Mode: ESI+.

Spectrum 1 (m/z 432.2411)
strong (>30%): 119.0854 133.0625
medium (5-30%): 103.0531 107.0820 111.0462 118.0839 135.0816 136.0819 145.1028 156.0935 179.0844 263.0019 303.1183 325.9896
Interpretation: Fragments with one fitting formula: 119.0854 C9H11+. It comes off at 5.4 min.

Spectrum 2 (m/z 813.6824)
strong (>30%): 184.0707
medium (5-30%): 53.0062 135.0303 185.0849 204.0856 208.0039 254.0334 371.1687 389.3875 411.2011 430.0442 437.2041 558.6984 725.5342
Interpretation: Tentative composition C47H94N2O6P+. It comes off at 6.2 min.

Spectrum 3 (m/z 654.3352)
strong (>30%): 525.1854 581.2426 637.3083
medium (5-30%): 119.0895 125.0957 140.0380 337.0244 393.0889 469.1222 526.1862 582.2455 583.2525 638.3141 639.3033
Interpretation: Losses from the precursor: NH3 to 637.3083. It comes off at 8.1 min.

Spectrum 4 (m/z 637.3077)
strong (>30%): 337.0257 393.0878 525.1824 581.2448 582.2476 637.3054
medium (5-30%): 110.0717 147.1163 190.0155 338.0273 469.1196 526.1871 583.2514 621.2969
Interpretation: Losses from the precursor: C4H8 to 581.2448. Fragments with one fitting formula: 147.1163 C11H15+. It comes off at 8.1 min.

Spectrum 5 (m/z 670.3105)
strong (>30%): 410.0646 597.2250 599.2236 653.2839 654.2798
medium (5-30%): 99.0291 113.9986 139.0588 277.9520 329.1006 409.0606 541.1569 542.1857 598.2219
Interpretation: Losses from the precursor: NH3 to 653.2839. It comes off at 8.7 min.

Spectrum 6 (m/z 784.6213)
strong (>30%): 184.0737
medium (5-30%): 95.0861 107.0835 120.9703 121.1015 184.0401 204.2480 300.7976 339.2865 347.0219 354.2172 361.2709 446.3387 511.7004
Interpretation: Tentative composition C45H87NO7P+. It comes off at 9.0 min.
Annotated peaks: 446.3387 C24H49NO4P+; 354.2172 C19H33NO3P+; 184.0737 C5H15NO4P+; 184.0401 C11H6NO2+; 121.1015 C9H13+; 95.0861 C7H11+

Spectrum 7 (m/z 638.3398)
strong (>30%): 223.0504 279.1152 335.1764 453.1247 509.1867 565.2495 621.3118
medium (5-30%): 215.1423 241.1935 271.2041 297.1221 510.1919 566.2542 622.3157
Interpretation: [M+NH4]+ of C33H50O7P2; best candidate, uncertain: CC(C)(C)c1ccc(OP2OCC3(CO2)COP(=O)(Oc2ccc(C(C)(C)C)cc2C(C)(C)C)OC3)c(C(C)(C)C)c1. It comes off at 9.2 min.
Possible structures for C33H50O7P2 [M+NH4]+ (probability): 52% CC(C)(C)c1ccc(OP2OCC3(CO2)COP(=O)(Oc2ccc(C(C)(C)C)cc2C(C)(C)C)OC3)c(C(C)(C)C)c1; 48% none of these
Annotated peaks: 621.3118 C33H51O7P2+ loss of NH3; 565.2495 C29H43O7P2+ loss of C4H11N; 509.1867 C25H35O7P2+ loss of C8H19N; 453.1247 C21H27O7P2+ loss of C12H27N; 271.2041 C19H27O+; 241.1935 C18H25+; 215.1423 C15H19O+

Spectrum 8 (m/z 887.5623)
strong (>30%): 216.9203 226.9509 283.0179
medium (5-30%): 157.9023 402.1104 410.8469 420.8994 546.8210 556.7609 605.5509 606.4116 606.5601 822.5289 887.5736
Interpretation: A weak lead: PI 36:1, C45H85O13P, [M+Na]+. Some main peaks are unassigned, so the spectrum may be mixed. It comes off at 12.7 min.

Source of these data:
Organism: Homo sapiens
Instrument: maXis
Study design: Cross-sectional and some longitudinal sputum samples from adult patients were profiled by untargeted LC-MS/MS to relate sputum metabolome to disease severity and microbiome. Samples were extracted with ethyl acetate/methanol and with ethanol.
This injection: method: C18 reversed-phase, positive ESI, maXis qTOF; material: mouth rinse
Data set: Cross Sectional CF Sputum Samples
Keywords: cystic fibrosis, sputum
MassIVE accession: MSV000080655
